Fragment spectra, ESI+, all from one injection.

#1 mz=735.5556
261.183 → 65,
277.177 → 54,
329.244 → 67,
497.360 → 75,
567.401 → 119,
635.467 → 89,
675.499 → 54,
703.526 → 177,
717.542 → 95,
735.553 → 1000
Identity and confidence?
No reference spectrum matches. Formula: undetermined. Observed at 8.4 min.

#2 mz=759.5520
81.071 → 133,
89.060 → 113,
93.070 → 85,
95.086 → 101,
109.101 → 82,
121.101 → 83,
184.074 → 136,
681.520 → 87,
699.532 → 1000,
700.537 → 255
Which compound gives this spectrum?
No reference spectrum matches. Formula: undetermined. Low-mass fragments fit 109.101 C8H13+, 95.086 C7H11+, 93.070 C7H9+, 89.060 C4H9O2+, 81.071 C6H9+. Observed at 8.4 min.

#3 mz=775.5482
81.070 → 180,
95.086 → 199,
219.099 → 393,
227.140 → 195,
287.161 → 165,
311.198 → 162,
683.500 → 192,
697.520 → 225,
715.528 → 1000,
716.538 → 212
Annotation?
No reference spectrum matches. Formula: undetermined. Low-mass fragments fit 95.086 C7H11+, 81.070 C6H9+. Observed at 8.4 min.

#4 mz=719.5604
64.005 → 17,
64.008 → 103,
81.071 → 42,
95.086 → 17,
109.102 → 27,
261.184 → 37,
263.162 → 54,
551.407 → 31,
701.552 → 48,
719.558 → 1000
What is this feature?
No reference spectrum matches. Formula: undetermined. Low-mass fragments fit 109.102 C8H13+, 81.071 C6H9+. Observed at 8.4 min.

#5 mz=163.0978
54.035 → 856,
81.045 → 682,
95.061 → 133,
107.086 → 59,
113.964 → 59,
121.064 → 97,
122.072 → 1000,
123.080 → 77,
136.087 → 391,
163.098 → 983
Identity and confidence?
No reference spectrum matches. Formula: undetermined. Low-mass fragments fit 136.087 C7H10N3+, 123.080 C8H11O+, 122.072 C6H8N3+, 107.086 C8H11+, 95.061 C5H7N2+, 81.045 C4H5N2+. Observed at 8.5 min.

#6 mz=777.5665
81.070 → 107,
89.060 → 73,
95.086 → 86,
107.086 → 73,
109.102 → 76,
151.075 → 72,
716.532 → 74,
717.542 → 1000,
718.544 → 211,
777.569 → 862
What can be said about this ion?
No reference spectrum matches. Formula: undetermined. Low-mass fragments fit 109.102 C8H13+, 107.086 C8H11+, 95.086 C7H11+, 89.060 C4H9O2+, 81.070 C6H9+. Observed at 8.5 min.

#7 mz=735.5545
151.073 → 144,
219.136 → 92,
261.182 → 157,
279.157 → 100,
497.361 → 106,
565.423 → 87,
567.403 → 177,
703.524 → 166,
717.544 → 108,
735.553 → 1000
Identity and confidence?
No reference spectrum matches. Formula: undetermined. Observed at 8.5 min.

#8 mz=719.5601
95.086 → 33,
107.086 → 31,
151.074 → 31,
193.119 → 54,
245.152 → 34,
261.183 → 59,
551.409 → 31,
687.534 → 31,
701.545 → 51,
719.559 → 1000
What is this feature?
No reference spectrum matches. Formula: undetermined. Low-mass fragments fit 107.086 C8H11+, 95.086 C7H11+. Observed at 8.5 min.

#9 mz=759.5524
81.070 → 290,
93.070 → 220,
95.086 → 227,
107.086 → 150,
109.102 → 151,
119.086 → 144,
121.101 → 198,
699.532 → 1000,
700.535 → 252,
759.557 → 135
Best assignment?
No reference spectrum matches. Formula: undetermined. Low-mass fragments fit 119.086 C9H11+, 109.102 C8H13+, 107.086 C8H11+, 95.086 C7H11+, 93.070 C7H9+, 81.070 C6H9+. Observed at 8.5 min.

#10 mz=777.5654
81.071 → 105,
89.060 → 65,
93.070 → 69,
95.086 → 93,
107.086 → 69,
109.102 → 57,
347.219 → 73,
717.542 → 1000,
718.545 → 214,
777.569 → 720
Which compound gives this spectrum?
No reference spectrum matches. Formula: undetermined. Low-mass fragments fit 109.102 C8H13+, 107.086 C8H11+, 95.086 C7H11+, 93.070 C7H9+, 89.060 C4H9O2+, 81.071 C6H9+. Observed at 8.5 min.

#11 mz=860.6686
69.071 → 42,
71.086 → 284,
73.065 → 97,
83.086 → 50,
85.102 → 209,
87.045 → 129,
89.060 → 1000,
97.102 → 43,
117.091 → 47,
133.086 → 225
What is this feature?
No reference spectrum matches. Formula: undetermined. Low-mass fragments fit 133.086 C6H13O3+, 89.060 C4H9O2+, 87.045 C4H7O2+, 85.102 C6H13+, 73.065 C4H9O+, 71.086 C5H11+. Observed at 8.6 min.

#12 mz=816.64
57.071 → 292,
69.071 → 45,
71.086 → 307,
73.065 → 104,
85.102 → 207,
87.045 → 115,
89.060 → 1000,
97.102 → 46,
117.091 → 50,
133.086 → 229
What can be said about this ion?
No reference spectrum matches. Formula: undetermined. Low-mass fragments fit 133.086 C6H13O3+, 89.060 C4H9O2+, 87.045 C4H7O2+, 85.102 C6H13+, 73.065 C4H9O+, 71.086 C5H11+. Observed at 8.6 min.

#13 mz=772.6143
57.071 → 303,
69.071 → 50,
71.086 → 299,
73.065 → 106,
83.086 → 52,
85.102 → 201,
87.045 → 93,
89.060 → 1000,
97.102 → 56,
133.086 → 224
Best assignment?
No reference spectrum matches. Formula: undetermined. Low-mass fragments fit 133.086 C6H13O3+, 97.102 C7H13+, 89.060 C4H9O2+, 87.045 C4H7O2+, 85.102 C6H13+, 83.086 C6H11+, 73.065 C4H9O+, 71.086 C5H11+, 69.071 C5H9+. Observed at 8.6 min.

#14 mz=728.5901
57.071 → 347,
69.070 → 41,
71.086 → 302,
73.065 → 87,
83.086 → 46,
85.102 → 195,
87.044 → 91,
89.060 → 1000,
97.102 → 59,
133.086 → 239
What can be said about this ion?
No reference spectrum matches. Formula: undetermined. Low-mass fragments fit 133.086 C6H13O3+, 97.102 C7H13+, 89.060 C4H9O2+, 87.044 C4H7O2+, 85.102 C6H13+, 73.065 C4H9O+, 71.086 C5H11+. Observed at 8.6 min.

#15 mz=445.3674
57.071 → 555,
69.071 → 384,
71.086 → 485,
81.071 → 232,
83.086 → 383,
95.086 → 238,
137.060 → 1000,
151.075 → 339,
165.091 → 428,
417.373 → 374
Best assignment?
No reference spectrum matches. Formula: undetermined. Low-mass fragments fit 165.091 C10H13O2+, 95.086 C7H11+, 83.086 C6H11+, 81.071 C6H9+, 71.086 C5H11+. Observed at 8.6 min.

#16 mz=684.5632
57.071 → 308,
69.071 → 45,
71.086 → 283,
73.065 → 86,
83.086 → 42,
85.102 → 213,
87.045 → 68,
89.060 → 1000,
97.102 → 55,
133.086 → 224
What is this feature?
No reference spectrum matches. Formula: undetermined. Low-mass fragments fit 133.086 C6H13O3+, 97.102 C7H13+, 89.060 C4H9O2+, 87.045 C4H7O2+, 85.102 C6H13+, 73.065 C4H9O+. Observed at 8.6 min.

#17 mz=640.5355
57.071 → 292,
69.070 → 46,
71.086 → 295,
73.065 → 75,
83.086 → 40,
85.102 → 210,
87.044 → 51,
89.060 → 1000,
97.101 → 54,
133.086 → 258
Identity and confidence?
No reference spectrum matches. Formula: undetermined. Low-mass fragments fit 133.086 C6H13O3+, 97.101 C7H13+, 89.060 C4H9O2+, 87.044 C4H7O2+, 85.102 C6H13+, 73.065 C4H9O+, 71.086 C5H11+, 57.071 C4H9+. Observed at 8.7 min.

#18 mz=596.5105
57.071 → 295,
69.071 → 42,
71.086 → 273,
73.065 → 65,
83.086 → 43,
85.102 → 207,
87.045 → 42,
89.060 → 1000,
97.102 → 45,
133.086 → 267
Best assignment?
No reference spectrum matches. Formula: undetermined. Low-mass fragments fit 133.086 C6H13O3+, 89.060 C4H9O2+, 85.102 C6H13+, 73.065 C4H9O+, 71.086 C5H11+. Observed at 8.7 min.

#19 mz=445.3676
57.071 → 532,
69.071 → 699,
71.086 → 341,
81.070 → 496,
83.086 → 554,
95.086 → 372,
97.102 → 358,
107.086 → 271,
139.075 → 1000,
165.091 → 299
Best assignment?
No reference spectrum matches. Formula: undetermined. Low-mass fragments fit 107.086 C8H11+, 97.102 C7H13+, 95.086 C7H11+, 83.086 C6H11+, 81.070 C6H9+, 71.086 C5H11+, 69.071 C5H9+. Observed at 8.7 min.

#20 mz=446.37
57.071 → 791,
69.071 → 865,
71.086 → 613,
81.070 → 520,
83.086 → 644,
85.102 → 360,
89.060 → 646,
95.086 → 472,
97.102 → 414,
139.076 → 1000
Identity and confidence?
Ion formula probably C29H49O3+. What was isolated is the M+1 isotope of that ion. Observed at 8.7 min.

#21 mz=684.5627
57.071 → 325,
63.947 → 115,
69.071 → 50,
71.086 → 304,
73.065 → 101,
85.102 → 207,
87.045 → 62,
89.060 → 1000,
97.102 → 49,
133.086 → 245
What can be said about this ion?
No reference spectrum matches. Formula: undetermined. Low-mass fragments fit 133.086 C6H13O3+, 89.060 C4H9O2+, 87.045 C4H7O2+, 85.102 C6H13+, 73.065 C4H9O+, 71.086 C5H11+, 69.071 C5H9+. Observed at 8.7 min.

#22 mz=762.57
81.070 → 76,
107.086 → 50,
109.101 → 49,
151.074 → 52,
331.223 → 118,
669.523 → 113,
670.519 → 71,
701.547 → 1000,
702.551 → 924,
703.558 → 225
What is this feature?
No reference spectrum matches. Formula: undetermined. Low-mass fragments fit 107.086 C8H11+, 81.070 C6H9+. Observed at 8.7 min.

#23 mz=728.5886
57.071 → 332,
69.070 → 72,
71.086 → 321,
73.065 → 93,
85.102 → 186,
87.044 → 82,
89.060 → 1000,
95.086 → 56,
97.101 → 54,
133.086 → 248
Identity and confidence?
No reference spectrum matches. Formula: undetermined. Low-mass fragments fit 133.086 C6H13O3+, 97.101 C7H13+, 95.086 C7H11+, 89.060 C4H9O2+, 87.044 C4H7O2+, 85.102 C6H13+, 73.065 C4H9O+, 71.086 C5H11+, 69.070 C5H9+. Observed at 8.7 min.

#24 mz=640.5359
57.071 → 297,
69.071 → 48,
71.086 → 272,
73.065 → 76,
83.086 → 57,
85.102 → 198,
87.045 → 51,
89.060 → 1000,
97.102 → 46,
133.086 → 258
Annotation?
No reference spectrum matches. Formula: undetermined. Low-mass fragments fit 133.086 C6H13O3+, 89.060 C4H9O2+, 87.045 C4H7O2+, 85.102 C6H13+, 83.086 C6H11+, 73.065 C4H9O+, 71.086 C5H11+. Observed at 8.7 min.

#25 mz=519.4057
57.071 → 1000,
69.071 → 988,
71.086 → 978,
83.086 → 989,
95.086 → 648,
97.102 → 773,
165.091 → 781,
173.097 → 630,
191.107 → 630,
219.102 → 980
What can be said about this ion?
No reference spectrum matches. Formula: undetermined. Low-mass fragments fit 97.102 C7H13+, 95.086 C7H11+, 83.086 C6H11+, 71.086 C5H11+, 69.071 C5H9+. Observed at 8.7 min.

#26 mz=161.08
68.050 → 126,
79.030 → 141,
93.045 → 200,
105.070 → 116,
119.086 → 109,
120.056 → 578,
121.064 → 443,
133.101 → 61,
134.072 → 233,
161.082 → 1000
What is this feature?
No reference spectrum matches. Formula: undetermined. Low-mass fragments fit 93.045 C5H5N2+, 79.030 C4H3N2+, 68.050 C4H6N+. Observed at 8.7 min.

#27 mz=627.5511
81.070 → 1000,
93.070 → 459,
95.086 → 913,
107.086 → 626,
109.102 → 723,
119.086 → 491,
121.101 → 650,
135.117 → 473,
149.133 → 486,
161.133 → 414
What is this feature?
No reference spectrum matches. Formula: undetermined. Low-mass fragments fit 161.133 C12H17+, 149.133 C11H17+, 135.117 C10H15+, 119.086 C9H11+, 109.102 C8H13+, 107.086 C8H11+, 95.086 C7H11+, 93.070 C7H9+, 81.070 C6H9+. Observed at 8.8 min.

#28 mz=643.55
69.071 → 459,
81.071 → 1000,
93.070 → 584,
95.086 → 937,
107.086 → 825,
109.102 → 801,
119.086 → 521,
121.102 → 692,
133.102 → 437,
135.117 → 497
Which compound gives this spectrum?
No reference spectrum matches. Formula: undetermined. Low-mass fragments fit 135.117 C10H15+, 133.102 C10H13+, 119.086 C9H11+, 109.102 C8H13+, 107.086 C8H11+, 95.086 C7H11+, 93.070 C7H9+, 81.071 C6H9+. Observed at 8.8 min.

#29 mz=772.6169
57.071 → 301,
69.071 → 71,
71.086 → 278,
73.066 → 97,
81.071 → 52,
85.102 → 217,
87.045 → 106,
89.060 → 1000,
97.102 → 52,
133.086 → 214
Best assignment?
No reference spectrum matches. Formula: undetermined. Low-mass fragments fit 133.086 C6H13O3+, 97.102 C7H13+, 89.060 C4H9O2+, 87.045 C4H7O2+, 85.102 C6H13+, 81.071 C6H9+, 71.086 C5H11+. Observed at 8.8 min.

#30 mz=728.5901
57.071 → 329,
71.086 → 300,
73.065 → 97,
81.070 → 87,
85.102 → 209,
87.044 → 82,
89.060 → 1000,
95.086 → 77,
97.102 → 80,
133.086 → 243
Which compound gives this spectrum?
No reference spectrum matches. Formula: undetermined. Low-mass fragments fit 133.086 C6H13O3+, 97.102 C7H13+, 95.086 C7H11+, 89.060 C4H9O2+, 87.044 C4H7O2+, 85.102 C6H13+, 81.070 C6H9+, 73.065 C4H9O+, 71.086 C5H11+. Observed at 8.8 min.

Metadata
Organism: Euphorbiaceae
MS platform: Q-Exactive Plus
Study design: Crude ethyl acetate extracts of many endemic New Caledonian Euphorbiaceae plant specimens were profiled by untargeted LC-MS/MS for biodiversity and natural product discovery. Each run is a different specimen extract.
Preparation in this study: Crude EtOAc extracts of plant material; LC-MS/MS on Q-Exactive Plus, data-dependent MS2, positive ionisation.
Setting: New Caledonia
Method: Q-Exactive Plus, ddMS2, positive mode
Extract: ethyl acetate
Material: plant crude extract
Dataset: New Caledonian Euphorbiaceae part2
